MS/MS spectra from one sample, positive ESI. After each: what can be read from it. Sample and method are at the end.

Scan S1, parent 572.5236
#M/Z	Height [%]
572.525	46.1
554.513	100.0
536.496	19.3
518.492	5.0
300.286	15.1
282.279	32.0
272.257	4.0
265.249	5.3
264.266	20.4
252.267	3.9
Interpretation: A weak lead: Cer 34:0;O4, C34H69NO5, [M+H]+. Retention time: 10.9 min.
Fragment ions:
  572.525 = C34H70NO5+ precursor
  554.513 = C34H68NO4+
  518.492 = C34H64NO2+
  282.279 = C18H36NO+
  272.257 = C16H34NO2+

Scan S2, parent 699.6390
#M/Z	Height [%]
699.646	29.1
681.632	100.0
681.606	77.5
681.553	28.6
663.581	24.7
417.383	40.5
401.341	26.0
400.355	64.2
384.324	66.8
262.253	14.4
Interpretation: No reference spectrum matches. No formula scored well. Neutral losses: H2O to 681.632. Retention time: 10.7 min.

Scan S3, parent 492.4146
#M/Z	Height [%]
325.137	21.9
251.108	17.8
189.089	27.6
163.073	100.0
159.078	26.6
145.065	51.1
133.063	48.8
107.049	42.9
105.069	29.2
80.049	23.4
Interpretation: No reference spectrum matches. Ranked ion formulas (unconfirmed): C29H54N3O3+ 0.08. Retention time: 10.8 min.

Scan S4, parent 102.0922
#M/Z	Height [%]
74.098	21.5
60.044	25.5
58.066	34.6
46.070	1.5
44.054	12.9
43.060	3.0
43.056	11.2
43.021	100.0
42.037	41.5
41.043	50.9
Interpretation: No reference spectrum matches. No formula scored well. Neutral losses: CO to 74.098, C3H6 to 60.044. Low-mass fragments fit 74.098 C4H12N+, 60.044 C2H6NO+, 58.066 C3H8N+. Retention time: 10.7 min.

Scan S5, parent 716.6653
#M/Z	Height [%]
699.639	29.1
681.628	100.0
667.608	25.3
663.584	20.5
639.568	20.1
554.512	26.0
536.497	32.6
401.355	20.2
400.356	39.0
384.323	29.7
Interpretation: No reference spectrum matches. No formula scored well. Neutral losses: NH3 to 699.639, H2O + NH3 to 681.628. Retention time: 10.7 min.

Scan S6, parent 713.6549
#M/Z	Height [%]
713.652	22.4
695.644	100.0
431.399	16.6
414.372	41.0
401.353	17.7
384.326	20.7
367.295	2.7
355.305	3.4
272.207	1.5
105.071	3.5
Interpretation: Best ion formula, uncertain: C46H85N2O3+. Retention time: 10.9 min.
Fragment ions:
  713.652 = C46H85N2O3+ precursor
  695.644 = C46H83N2O2+
  431.399 = C28H51N2O+
  414.372 = C28H48NO+
  401.353 = C26H45N2O+
  384.326 = C26H42NO+

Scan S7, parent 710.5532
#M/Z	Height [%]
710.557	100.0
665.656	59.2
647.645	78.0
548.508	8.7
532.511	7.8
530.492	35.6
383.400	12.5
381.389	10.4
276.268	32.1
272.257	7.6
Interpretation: The ion is C41H76NO8+. Retention time: 10.7 min.

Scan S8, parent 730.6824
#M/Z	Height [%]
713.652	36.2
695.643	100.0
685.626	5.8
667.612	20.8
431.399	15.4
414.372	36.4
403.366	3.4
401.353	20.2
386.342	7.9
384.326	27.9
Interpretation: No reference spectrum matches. Ranked ion formulas (unconfirmed): C46H88N3O3+ 0.75; C44H93NO4P+ 0.11. Assuming C46H88N3O3+: peaks explained: 713.652 C46H85N2O3+, 695.643 C46H83N2O2+, 685.626 C44H81N2O3+, 667.612 C44H79N2O2+, 431.399 C28H51N2O+, 401.353 C26H45N2O+. Neutral losses: H2O + NH3 to 695.643. Retention time: 10.9 min.

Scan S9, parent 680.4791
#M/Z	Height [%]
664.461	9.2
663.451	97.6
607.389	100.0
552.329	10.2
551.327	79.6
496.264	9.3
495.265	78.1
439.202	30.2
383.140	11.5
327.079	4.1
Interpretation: [M+NH4]+ of C42H63O4P, probably Tris(2,4-di-tert-butylphenyl)phosphate, CC(C)(C)c1ccc(OP(=O)(Oc2ccc(C(C)(C)C)cc2C(C)(C)C)Oc2ccc(C(C)(C)C)cc2C(C)(C)C)c(C(C)(C)C)c1. Retention time: 10.9 min.
Chance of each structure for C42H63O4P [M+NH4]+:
  Tris(2,4-di-tert-butylphenyl)phosphate, CC(C)(C)c1ccc(OP(=O)(Oc2ccc(C(C)(C)C)cc2C(C)(C)C)Oc2ccc(C(C)(C)C)cc2C(C)(C)C)c(C(C)(C)C)c1: 0.72
  tris(3,5-ditert-butylphenyl) phosphate, CC(C)(C)c1cc(OP(=O)(Oc2cc(C(C)(C)C)cc(C(C)(C)C)c2)Oc2cc(C(C)(C)C)cc(C(C)(C)C)c2)cc(C(C)(C)C)c1: 0.04
  none of these: 0.24
Fragment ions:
  663.451 = C42H64O4P+
  607.389 = C38H56O4P+
  551.327 = C34H48O4P+
  496.264 = C29H39NO4P+
  495.265 = C30H40O4P+
  439.202 = C26H32O4P+
  383.140 = C22H24O4P+

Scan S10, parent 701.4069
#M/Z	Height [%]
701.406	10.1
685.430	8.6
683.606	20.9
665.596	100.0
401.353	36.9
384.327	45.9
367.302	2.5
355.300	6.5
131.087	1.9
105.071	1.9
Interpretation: Best ion formula, uncertain: C42H63KO4P+. This ion alone may not settle the call. Retention time: 10.9 min.

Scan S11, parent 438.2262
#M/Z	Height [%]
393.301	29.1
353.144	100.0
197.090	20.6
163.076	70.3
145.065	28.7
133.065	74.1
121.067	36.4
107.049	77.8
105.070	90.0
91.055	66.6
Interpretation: Best ion formula, uncertain: C26H32NO5+. Retention time: 10.7 min.
Fragment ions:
  163.076 = C10H11O2+
  145.065 = C10H9O+
  133.065 = C9H9O+
  107.049 = C7H7O+
  105.070 = C8H9+
  91.055 = C7H7+

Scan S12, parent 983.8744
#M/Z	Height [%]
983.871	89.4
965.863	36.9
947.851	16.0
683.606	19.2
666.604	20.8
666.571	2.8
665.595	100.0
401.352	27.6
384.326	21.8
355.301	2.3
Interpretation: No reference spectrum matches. No formula scored well. Neutral losses: H2O to 965.863, 2 H2O to 947.851. Retention time: 10.8 min.

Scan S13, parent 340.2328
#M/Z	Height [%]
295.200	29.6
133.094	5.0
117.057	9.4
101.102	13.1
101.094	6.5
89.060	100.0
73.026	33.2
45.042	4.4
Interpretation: The ion is C15H34NO7+. A better scan would help confirm this. Retention time: 10.7 min.
Fragment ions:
  89.060 = C4H9O2+

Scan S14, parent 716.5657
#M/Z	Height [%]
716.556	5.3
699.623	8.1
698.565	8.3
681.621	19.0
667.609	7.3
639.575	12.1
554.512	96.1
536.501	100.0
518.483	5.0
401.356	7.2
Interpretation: Likely formula C40H77NO9 ([M+H]+, ion C40H78NO9+). Retention time: 10.8 min.
Fragment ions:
  554.512 = C34H68NO4+
  536.501 = C34H66NO3+
  518.483 = C30H64NO5+

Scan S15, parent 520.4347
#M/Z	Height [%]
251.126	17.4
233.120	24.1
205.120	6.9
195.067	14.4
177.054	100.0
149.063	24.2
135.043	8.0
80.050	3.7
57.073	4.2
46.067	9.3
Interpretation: Likely formula C32H54O4 ([M+NH4]+, ion C32H58NO4+). Retention time: 10.7 min.
Fragment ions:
  195.067 = C10H11O4+
  177.054 = C10H9O3+
  135.043 = C8H7O2+

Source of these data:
Source given for the study: unidentified soil organisms
Acquired on: TripleTOF 5600
Study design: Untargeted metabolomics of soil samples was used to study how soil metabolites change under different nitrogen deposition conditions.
Method: positive mode, TripleTOF 5600
Material: soil
Data set: Nitrogen deposition soil samples
Accession: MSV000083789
